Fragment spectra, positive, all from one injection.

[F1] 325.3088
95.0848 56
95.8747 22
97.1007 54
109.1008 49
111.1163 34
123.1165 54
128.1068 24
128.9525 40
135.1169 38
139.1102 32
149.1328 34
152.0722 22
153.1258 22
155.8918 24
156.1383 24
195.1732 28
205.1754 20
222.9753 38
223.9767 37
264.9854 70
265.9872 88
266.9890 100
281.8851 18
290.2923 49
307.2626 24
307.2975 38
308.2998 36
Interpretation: Ion formula probably C21H41O2+. It comes off at 1965 s.

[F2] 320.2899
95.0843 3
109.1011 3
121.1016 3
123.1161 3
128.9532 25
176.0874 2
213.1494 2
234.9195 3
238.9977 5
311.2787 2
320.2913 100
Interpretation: Ion formula probably C19H39NNaO+. This ion alone may not settle the call. It comes off at 1986 s.

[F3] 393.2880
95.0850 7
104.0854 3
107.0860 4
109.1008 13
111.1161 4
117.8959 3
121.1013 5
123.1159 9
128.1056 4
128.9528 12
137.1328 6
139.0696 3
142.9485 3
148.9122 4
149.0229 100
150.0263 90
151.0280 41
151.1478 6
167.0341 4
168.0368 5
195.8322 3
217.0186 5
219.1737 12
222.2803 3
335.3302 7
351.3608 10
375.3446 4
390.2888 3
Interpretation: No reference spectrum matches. No formula scored well. Small ions: 151.1478 C11H19+, 123.1159 C9H15+, 109.1008 C8H13+, 95.0850 C7H11+. It comes off at 1955 s.

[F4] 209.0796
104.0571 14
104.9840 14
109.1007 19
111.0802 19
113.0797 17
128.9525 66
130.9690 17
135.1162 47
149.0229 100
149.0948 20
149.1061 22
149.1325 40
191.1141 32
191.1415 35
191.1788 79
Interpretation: Ion formula probably C11H13O4+. It comes off at 1976 s.

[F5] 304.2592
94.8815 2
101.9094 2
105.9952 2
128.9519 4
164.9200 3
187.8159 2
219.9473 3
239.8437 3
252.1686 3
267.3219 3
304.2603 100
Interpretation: Ion formula probably C18H35NNaO+. This ion alone may not settle the call. It comes off at 1975 s.

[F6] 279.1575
95.0847 10 = C7H11+
109.1013 13 = C8H13+
135.1154 8
139.0843 6
149.0230 100 = C8H5O3+
167.1050 7
228.0887 7
233.2232 7
243.2076 9
244.2135 18
261.2195 18
262.2235 33
Interpretation: Ion C16H23O4+, likely [M+H]+ of C16H22O4; structure open. This scan alone may not settle the call. Confidence 0.89. It comes off at 1948 s.
Chance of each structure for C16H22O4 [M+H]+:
- Dibutyl phthalate, CCCCOC(=O)c1ccccc1C(=O)OCCCC 0.27
- Diisobutyl phthalate, CC(C)COC(=O)c1ccccc1C(=O)OCC(C)C 0.03
- something else 0.70

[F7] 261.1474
95.0848 42 = C7H11+
111.1478 29
121.1010 44 = C9H13+
135.0802 67 = C9H11O+
135.1165 62 = C10H15+
149.1320 43 = C11H17+
200.0632 32
243.2096 100
Interpretation: Ion formula probably C16H21O3+. Confidence 0.81. It comes off at 1963 s.

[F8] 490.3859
100.1115 100 = C6H14N+
125.0004 3
128.9533 7
184.0725 3
238.2280 3
247.2362 2
311.8767 3
395.8936 3
416.6855 2
454.6611 2
490.3929 27 = precursor
Interpretation: Ion formula probably C30H52NO4+. This scan alone may not settle the call. Confidence 0.89. It comes off at 1959 s.

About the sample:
Organism or sample type: Homo sapiens
MS platform: LTQ Orbitrap Velos
Treatment: MERS-CoV expressing RFP infection
Method: lipidomics, positive mode
Material: Calu-3 2B4 cells
Time: 3 hours
Project: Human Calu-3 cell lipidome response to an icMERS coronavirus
